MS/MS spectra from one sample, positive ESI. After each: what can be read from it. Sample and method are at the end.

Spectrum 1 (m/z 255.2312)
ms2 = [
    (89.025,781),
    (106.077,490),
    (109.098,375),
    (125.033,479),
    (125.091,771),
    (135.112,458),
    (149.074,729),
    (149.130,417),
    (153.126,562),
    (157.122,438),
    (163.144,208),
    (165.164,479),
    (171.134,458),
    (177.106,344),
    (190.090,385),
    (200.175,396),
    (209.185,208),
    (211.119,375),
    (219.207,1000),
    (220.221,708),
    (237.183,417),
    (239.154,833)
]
Tentative composition C16H31O2+. This scan alone may not settle the call. Much of the strong signal is not assigned to this ion. Observed at 5.9 min.

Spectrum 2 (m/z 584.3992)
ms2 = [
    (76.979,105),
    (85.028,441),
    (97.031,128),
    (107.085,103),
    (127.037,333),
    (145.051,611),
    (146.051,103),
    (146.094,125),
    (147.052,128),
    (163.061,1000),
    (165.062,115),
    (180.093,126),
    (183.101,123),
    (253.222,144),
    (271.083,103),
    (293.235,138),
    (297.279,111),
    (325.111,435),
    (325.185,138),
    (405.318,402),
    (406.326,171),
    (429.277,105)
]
Tentative composition C28H58NO11+. Observed at 6.0 min.
Chance of each structure for C28H54O11 [M+NH4]+: CCCCCCCCCCCCCCCCOC1OC(CO)C(OC2OC(CO)C(O)C(O)C2O)C(O)C1O (0.20); CCCCCCCCCCCCCCCCOC1OC(CO)C(O)C(O)C1OC1OC(CO)C(O)C(O)C1O (0.15); CC(C)CCCC(C)CCCC(C)CCCOC1OC(COC2OC(CO)C(O)C(O)C2O)C(O)C(O)C1O (0.06); CCCCCCCCCCCCCCCCOC1OC(COC2OC(CO)C(O)C(O)C2O)C(O)C(O)C1O (0.05); CCC(CCCC(C)CCCC(C)C)CCOC1OC(COC2OC(CO)C(O)C(O)C2O)C(O)C(O)C1O (0.04); not listed (0.50)
Annotated peaks: m/z 85.028 C4H5O2+; m/z 107.085 C8H11+; m/z 127.037 C6H7O3+; m/z 145.051 C6H9O4+; m/z 163.061 C6H11O5+; m/z 183.101 C10H15O3+; m/z 297.279 C19H37O2+; m/z 325.185 C14H29O8+; m/z 405.318 C22H45O6+

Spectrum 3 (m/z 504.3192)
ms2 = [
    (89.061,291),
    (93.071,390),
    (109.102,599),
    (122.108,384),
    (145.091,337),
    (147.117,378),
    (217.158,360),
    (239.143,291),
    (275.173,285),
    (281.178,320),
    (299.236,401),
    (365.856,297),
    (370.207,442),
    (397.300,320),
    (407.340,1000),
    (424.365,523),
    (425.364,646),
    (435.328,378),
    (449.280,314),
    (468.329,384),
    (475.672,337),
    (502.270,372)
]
Tentative composition C22H50NO9S+. This scan alone may not settle the call. Observed at 6.0 min.

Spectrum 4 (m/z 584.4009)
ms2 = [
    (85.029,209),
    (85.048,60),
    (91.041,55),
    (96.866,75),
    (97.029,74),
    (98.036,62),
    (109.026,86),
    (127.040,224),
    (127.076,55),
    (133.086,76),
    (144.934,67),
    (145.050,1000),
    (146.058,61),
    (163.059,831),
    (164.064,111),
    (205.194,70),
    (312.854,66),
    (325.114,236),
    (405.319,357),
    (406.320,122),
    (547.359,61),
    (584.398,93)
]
Tentative composition C28H58NO11+. Observed at 6.1 min.
Chance of each structure for C28H54O11 [M+NH4]+: CCCCCCCCCCCCCCCCOC1OC(CO)C(OC2OC(CO)C(O)C(O)C2O)C(O)C1O (0.19); CCCCCCCCCCCCCCCCOC1OC(CO)C(O)C(O)C1OC1OC(CO)C(O)C(O)C1O (0.13); CC(C)CCCC(C)CCCC(C)CCCOC1OC(COC2OC(CO)C(O)C(O)C2O)C(O)C(O)C1O (0.06); CCC(CCCC(C)CCCC(C)C)CCOC1OC(COC2OC(CO)C(O)C(O)C2O)C(O)C(O)C1O (0.05); CCCCCCCCCCCCCCCCOC1OC(COC2OC(CO)C(O)C(O)C2O)C(O)C(O)C1O (0.04); not listed (0.53)
Annotated peaks: m/z 85.029 C4H5O2+; m/z 97.029 C5H5O2+; m/z 127.040 C6H7O3+; m/z 127.076 C7H11O2+; m/z 133.086 C6H13O3+; m/z 145.050 C6H9O4+; m/z 163.059 C6H11O5+; m/z 205.194 C15H25+; m/z 405.319 C22H45O6+; m/z 584.398 precursor

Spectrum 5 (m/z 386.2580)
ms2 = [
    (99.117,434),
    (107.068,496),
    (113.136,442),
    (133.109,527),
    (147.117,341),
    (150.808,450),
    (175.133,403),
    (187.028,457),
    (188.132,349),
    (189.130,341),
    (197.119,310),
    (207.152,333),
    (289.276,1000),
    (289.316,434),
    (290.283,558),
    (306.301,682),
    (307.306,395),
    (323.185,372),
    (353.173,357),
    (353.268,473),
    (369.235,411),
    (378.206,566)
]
Precursor loses SO3 to 306.301. Small ions: 147.117 C11H15+, 99.117 C7H15+. Observed at 6.1 min.

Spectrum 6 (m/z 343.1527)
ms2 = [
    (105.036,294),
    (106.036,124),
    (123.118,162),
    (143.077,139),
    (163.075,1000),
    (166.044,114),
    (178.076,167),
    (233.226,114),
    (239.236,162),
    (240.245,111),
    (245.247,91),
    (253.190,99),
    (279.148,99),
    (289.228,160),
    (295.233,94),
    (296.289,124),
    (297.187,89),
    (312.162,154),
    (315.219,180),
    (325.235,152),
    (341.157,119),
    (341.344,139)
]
[M+H]+ of C20H22O5; a weak lead is Di(propylene glycol) dibenzoate, CC(COCC(C)OC(=O)c1ccccc1)OC(=O)c1ccccc1 or something close to it. Much of the strong signal is not assigned to this ion. Observed at 6.1 min.

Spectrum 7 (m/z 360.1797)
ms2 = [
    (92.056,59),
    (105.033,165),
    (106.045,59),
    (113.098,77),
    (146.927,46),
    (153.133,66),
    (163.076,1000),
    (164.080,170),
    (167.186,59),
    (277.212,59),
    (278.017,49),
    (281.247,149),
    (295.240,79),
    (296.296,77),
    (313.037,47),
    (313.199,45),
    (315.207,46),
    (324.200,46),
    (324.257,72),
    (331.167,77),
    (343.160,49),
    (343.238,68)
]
Tentative composition C20H26NO5+. Observed at 6.1 min.
Annotated peaks: m/z 105.033 C7H5O+; m/z 163.076 C10H11O2+

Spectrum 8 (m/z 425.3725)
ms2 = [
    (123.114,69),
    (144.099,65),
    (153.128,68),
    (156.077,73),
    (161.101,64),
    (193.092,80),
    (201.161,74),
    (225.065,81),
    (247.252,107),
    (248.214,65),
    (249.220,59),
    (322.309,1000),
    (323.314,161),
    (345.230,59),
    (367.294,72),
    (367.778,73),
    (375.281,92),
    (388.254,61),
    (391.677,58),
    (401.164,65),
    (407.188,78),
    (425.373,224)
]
Tentative composition C25H49N2O3+. Observed at 6.2 min.
Chance of each structure: CCCCCCCCC=CCCCCCCCC(=O)NCCC[N+](C)(C)CC(=O)[O-] as [M+H]+ (0.38); CCCCCCCCC=CCCCCCCCC(=O)NCCC[N+](C)(C)CC(=O)O as [M]+ (0.06); not listed (0.56)
Annotated peaks: m/z 153.128 C10H17O+; m/z 201.161 C10H21N2O2+; m/z 249.220 C17H29O+; m/z 322.309 C21H40NO+; m/z 367.294 C21H39N2O3+ loss of C4H10; m/z 425.373 precursor

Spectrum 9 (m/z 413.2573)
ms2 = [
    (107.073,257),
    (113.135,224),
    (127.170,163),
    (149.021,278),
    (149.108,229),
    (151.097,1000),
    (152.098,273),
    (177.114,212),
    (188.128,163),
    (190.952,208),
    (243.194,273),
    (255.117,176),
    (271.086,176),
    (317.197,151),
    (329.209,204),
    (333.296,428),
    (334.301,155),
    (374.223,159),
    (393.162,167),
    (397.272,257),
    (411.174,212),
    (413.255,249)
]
Tentative composition C19H41O7S+. This scan alone may not settle the call. Much of the strong signal is not assigned to this ion. Observed at 6.2 min.

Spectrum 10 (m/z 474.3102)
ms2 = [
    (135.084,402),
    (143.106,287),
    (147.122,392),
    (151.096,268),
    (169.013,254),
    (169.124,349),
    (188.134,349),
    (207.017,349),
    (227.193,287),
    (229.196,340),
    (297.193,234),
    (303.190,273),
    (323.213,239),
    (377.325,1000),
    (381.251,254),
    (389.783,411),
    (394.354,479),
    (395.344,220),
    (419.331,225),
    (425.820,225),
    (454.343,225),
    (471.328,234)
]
Tentative composition C21H48NO8S+. This scan alone may not settle the call. Observed at 6.2 min.

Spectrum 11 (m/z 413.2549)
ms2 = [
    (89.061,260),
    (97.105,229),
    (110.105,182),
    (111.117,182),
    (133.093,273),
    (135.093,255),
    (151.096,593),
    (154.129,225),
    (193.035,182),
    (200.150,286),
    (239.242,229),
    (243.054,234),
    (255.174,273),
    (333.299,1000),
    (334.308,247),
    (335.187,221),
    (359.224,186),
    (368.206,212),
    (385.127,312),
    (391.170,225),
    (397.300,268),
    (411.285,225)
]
Tentative composition C19H41O7S+. This scan alone may not settle the call. Observed at 6.2 min.

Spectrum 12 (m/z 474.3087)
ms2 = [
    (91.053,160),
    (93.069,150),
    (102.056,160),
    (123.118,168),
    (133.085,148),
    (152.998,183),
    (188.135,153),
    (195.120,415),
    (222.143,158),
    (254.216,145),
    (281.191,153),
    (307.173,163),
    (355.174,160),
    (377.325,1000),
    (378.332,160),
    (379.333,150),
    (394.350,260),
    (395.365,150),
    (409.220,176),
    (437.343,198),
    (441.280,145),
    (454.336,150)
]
Likely formula C21H44O8S ([M+NH4]+, ion C21H48NO8S+). Likely class: Organic sulfuric acids and derivatives. This scan alone may not settle the call. Observed at 6.2 min.
Chance of each structure for C21H44O8S [M+NH4]+: CCCCCCCCCCCCCOCCOCCOCCOCCOS(=O)(=O)O (0.37); not listed (0.63)
Annotated peaks: m/z 91.053 C7H7+; m/z 93.069 C7H9+; m/z 123.118 C9H15+; m/z 133.085 C6H13O3+; m/z 195.120 C12H19S+; m/z 377.325 C21H45O5+ loss of H3NO3S

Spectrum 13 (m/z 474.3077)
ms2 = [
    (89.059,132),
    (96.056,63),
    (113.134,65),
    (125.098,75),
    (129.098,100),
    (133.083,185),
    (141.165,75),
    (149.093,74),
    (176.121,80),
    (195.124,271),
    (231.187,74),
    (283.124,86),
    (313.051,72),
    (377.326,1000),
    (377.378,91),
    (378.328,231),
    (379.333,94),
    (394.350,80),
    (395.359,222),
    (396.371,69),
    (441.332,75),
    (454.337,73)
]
Likely formula C21H44O8S ([M+NH4]+, ion C21H48NO8S+). Likely class: Organic sulfuric acids and derivatives. This scan alone may not settle the call. Observed at 6.2 min.
Chance of each structure for C21H44O8S [M+NH4]+: CCCCCCCCCCCCCOCCOCCOCCOCCOS(=O)(=O)O (0.37); not listed (0.63)
Annotated peaks: m/z 89.059 C4H9O2+; m/z 141.165 C10H21+; m/z 195.124 C8H19O5+; m/z 377.326 C21H45O5+ loss of H3NO3S

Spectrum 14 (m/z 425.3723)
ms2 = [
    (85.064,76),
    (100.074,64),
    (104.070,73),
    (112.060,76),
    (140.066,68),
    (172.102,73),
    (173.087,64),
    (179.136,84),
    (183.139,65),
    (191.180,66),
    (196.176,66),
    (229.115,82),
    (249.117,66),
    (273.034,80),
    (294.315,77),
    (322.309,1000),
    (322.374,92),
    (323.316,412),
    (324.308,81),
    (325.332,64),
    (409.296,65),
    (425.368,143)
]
Likely formula C25H48N2O3 ([M+H]+, ion C25H49N2O3+). This scan alone may not settle the call. Observed at 6.2 min.
Chance of each structure: CCCCCCCCC=CCCCCCCCC(=O)NCCC[N+](C)(C)CC(=O)[O-] as [M+H]+ (0.21); CCCCCCCCC=CCCCCCCCC(=O)NCCC[N+](C)(C)CC(=O)O as [M]+ (0.08); not listed (0.71)
Annotated peaks: m/z 85.064 C5H9O+; m/z 104.070 C4H10NO2+; m/z 183.139 C11H19O2+; m/z 191.180 C14H23+; m/z 294.315 C20H40N+; m/z 322.309 C21H40NO+

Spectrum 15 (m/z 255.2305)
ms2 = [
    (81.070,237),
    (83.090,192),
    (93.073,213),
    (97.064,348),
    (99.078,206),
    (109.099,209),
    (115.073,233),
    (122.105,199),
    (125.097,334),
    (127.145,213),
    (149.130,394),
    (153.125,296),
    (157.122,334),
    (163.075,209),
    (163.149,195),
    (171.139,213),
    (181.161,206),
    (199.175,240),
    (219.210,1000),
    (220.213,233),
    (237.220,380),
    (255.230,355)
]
A weak lead: FA 16:1, C16H30O2, [M+H]+. Much of the strong signal is not assigned to this ion. Observed at 6.2 min.

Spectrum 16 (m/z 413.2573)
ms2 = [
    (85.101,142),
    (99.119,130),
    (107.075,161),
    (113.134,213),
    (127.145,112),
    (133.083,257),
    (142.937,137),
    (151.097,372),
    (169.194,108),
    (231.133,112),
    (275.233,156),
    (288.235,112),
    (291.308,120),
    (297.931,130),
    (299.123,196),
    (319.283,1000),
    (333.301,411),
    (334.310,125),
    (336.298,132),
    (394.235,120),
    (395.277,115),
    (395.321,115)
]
Tentative composition C19H41O7S+. This scan alone may not settle the call. Observed at 6.2 min.

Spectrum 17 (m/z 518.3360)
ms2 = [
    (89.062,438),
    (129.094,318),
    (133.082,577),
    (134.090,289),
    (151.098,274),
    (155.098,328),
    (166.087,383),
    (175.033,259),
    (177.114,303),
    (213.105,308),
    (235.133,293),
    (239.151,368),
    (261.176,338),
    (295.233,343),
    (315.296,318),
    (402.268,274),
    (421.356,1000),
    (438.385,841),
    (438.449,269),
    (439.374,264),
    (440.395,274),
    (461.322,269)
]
Tentative composition C23H52NO9S+. This ion alone may not settle the call. Observed at 6.2 min.

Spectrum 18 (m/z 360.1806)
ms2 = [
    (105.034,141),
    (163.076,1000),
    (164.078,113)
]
Tentatively Di(propylene glycol) dibenzoate, CC(COCC(C)OC(=O)c1ccccc1)OC(=O)c1ccccc1 (C20H22O5, [M+NH4]+). Likely class: Benzene and substituted derivatives. Observed at 6.3 min.
Chance of each structure for C20H22O5 [M+NH4]+: Di(propylene glycol) dibenzoate, CC(COCC(C)OC(=O)c1ccccc1)OC(=O)c1ccccc1 (0.63); 2-(2-benzoyloxypropoxy)propyl benzoate, CC(COC(=O)c1ccccc1)OCC(C)OC(=O)c1ccccc1 (0.14); 2-(1-benzoyloxypropan-2-yloxy)propyl benzoate, CC(COC(=O)c1ccccc1)OC(C)COC(=O)c1ccccc1 (0.06); 3-(3-benzoyloxypropoxy)propyl benzoate, O=C(OCCCOCCCOC(=O)c1ccccc1)c1ccccc1 (0.04); not listed (0.13)
Annotated peaks: m/z 105.034 C7H5O+; m/z 163.076 C10H11O2+

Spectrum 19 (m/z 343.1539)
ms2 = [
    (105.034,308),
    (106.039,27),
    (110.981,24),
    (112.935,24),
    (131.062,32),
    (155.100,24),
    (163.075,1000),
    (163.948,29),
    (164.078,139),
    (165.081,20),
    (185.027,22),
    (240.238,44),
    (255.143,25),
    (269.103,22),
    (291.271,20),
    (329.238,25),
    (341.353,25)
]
[M+H]+ of C20H22O5; probably Di(propylene glycol) dibenzoate, CC(COCC(C)OC(=O)c1ccccc1)OC(=O)c1ccccc1 or a near isomer. This scan alone may not settle the call. Observed at 6.3 min.
Chance of each structure for C20H22O5 [M+H]+: Di(propylene glycol) dibenzoate, CC(COCC(C)OC(=O)c1ccccc1)OC(=O)c1ccccc1 (0.47); 2-(2-benzoyloxypropoxy)propyl benzoate, CC(COC(=O)c1ccccc1)OCC(C)OC(=O)c1ccccc1 (0.05); 3-(3-benzoyloxypropoxy)propyl benzoate, O=C(OCCCOCCCOC(=O)c1ccccc1)c1ccccc1 (0.05); not listed (0.43)
Annotated peaks: m/z 105.034 C7H5O+; m/z 163.075 C10H11O2+

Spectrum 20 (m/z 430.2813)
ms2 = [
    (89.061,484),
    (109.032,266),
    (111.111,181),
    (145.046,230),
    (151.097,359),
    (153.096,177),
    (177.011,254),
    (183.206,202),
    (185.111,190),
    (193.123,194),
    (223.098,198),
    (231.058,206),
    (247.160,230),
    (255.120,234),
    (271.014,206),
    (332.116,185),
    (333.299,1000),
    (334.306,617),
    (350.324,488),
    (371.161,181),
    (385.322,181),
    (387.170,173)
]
Tentative composition C19H44NO7S+. This scan alone may not settle the call. Observed at 6.3 min.

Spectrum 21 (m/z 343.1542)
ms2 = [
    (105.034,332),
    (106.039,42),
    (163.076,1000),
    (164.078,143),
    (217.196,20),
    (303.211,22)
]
[M+H]+ of C20H22O5; probably Di(propylene glycol) dibenzoate, CC(COCC(C)OC(=O)c1ccccc1)OC(=O)c1ccccc1 or a near isomer. This scan alone may not settle the call. Observed at 6.3 min.
Chance of each structure for C20H22O5 [M+H]+: Di(propylene glycol) dibenzoate, CC(COCC(C)OC(=O)c1ccccc1)OC(=O)c1ccccc1 (0.47); 2-(2-benzoyloxypropoxy)propyl benzoate, CC(COC(=O)c1ccccc1)OCC(C)OC(=O)c1ccccc1 (0.05); 3-(3-benzoyloxypropoxy)propyl benzoate, O=C(OCCCOCCCOC(=O)c1ccccc1)c1ccccc1 (0.05); not listed (0.43)
Annotated peaks: m/z 105.034 C7H5O+; m/z 163.076 C10H11O2+

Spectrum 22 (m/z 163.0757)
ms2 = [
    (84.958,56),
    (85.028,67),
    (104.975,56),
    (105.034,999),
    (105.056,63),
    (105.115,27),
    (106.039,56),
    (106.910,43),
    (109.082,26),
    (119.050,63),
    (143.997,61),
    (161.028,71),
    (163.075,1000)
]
Likely formula C10H10O2 ([M+H]+, ion C10H11O2+). Observed at 6.3 min.
Chance of each structure for C10H10O2 [M+H]+: 3-methyl-2,4-benzodioxepine, CC1OC=c2ccccc2=CO1 (0.26); Benzoylacetone, CC(=O)CC(=O)c1ccccc1 (0.17); 1-(7-methoxycyclohepta-1,3,4,6-tetraen-1-yl)ethanone, COC1=CC=C=CC=C1C(C)=O (0.16); not listed (0.41)
Annotated peaks: m/z 85.028 C4H5O2+ loss of C6H6; m/z 105.034 C7H5O+ loss of C3H6O; m/z 119.050 C8H7O+ loss of C2H4O; m/z 163.075 precursor

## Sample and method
Organism: Homo sapiens
Acquired on: maXis
Sample: time: week 5.5; treatment: common beauty products applied; material: skin swab, Face; clinical group: healthy; method: C18 positive ESI, maXis Q-TOF
Title: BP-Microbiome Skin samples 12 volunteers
